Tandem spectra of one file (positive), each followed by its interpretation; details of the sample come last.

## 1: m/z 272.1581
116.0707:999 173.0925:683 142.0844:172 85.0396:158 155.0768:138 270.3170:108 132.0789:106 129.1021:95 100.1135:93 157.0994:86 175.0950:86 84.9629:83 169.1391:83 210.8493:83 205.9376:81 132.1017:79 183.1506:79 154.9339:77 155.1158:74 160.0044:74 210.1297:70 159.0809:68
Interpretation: Small ions: 116.0707 C5H10NO2+. Formula: undetermined. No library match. Observed at 82 s.

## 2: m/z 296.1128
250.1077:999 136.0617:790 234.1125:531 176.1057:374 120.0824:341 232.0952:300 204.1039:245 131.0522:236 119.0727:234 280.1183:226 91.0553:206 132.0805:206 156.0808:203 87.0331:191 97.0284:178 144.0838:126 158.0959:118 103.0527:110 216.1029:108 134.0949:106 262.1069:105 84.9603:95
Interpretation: Mass differences fit CH2O2 to 250.1077. Tentative composition C14H18NO6+. Class: Carboxylic acids and derivatives. Observed at 80 s.

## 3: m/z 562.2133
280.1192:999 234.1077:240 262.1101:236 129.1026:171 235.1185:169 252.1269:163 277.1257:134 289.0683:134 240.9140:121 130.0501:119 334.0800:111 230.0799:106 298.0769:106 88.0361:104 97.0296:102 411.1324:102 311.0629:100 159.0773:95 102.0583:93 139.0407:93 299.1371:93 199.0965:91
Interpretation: Tentative composition C24H36NO14+. This scan alone may not settle the call. Observed at 79 s.

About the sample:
Organism or sample type: Parvimonas sp. oral taxon 110
Instrument: maXis
Material: bacterial culture
Method: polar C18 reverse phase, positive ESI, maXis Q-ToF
Extract: methanol
Time: 72 h anaerobic incubation
Medium: fecal culture medium with bile salts
Strain: Parvimonas sp. F0139
Dataset: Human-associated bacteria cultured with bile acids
